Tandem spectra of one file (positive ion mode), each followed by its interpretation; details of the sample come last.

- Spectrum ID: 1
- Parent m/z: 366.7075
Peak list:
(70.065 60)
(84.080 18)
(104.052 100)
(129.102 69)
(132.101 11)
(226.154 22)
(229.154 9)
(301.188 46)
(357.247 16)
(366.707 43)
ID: Fragments with one fitting formula: 84.080 C5H10N+, 70.065 C4H8N+. Retention time: 5.3 min.

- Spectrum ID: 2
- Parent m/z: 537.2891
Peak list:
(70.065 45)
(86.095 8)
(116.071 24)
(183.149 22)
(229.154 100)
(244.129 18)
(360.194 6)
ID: Fragments with one fitting formula: 116.071 C5H10NO2+, 86.095 C5H12N+, 70.065 C4H8N+. Retention time: 7.1 min.

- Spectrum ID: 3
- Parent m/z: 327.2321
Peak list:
(95.085 12) C7H11+
(119.086 12) C9H11+
(131.085 8) C10H11+
(145.100 17) C11H13+
(159.117 24) C12H15+
(161.097 5)
(171.117 8) C13H15+
(199.148 16) C15H19+
(327.231 100) precursor
ID: Ion formula probably C22H31O2+. This scan alone may not settle the call. (p = 0.76). Retention time: 12.4 min.

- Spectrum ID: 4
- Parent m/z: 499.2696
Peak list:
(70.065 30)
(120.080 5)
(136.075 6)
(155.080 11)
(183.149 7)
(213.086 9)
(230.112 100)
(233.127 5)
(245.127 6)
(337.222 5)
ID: Fragments with one fitting formula: 120.080 C8H10N+, 70.065 C4H8N+. Retention time: 5.7 min.

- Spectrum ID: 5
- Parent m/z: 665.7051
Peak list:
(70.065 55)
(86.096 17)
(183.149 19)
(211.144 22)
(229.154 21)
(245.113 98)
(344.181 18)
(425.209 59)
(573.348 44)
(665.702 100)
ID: Fragments with one fitting formula: 86.096 C5H12N+, 70.065 C4H8N+. Retention time: 7.6 min.

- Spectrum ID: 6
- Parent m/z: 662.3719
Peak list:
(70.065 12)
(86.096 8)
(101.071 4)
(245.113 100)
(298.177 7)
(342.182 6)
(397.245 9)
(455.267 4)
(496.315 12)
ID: Fragments with one fitting formula: 86.096 C5H12N+, 70.065 C4H8N+. Retention time: 6.7 min.

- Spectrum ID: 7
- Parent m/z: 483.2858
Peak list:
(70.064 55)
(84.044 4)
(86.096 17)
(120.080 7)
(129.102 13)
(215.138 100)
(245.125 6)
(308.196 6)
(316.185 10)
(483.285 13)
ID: Fragments with one fitting formula: 120.080 C8H10N+, 86.096 C5H12N+, 70.064 C4H8N+. Ranked ion formulas (unconfirmed): C25H43N2O5S+ 0.20. Retention time: 4.0 min.

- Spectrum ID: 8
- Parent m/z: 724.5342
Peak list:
(95.085 4) C7H11+
(126.054 5)
(162.076 14) C6H12NO4+
(180.086 41) C6H14NO5+
(222.097 33) C8H16NO6+
(706.526 15) C41H72NO8+
(724.535 100) precursor
ID: Tentatively Bacteriohopanepentol ether, CC(CC(O)C(O)C(O)C(O)COC1C(N)C(O)C(O)C1(O)CO)C1CCC2(C)C1CCC1(C)C2CCC2C3(C)CCCC(C)(C)C3CCC21C or a related isomer (C41H73NO9, [M+H]+). Class: Prenol lipids. (p = 0.52). Retention time: 14.4 min.
Possible structures for C41H73NO9 [M+H]+ (probability): 0.43 Bacteriohopanepentol ether, CC(CC(O)C(O)C(O)C(O)COC1C(N)C(O)C(O)C1(O)CO)C1CCC2(C)C1CCC1(C)C2CCC2C3(C)CCCC(C)(C)C3CCC21C; 0.57 none of these

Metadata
Species: Burkholderia multivorans
Acquired on: impact II
Preparation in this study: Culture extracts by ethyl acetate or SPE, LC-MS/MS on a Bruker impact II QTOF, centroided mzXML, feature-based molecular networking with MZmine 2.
Sample: medium: LB; strain: CF1; treatment: untreated control; extract: solid-phase extraction; time: 48 h
Title: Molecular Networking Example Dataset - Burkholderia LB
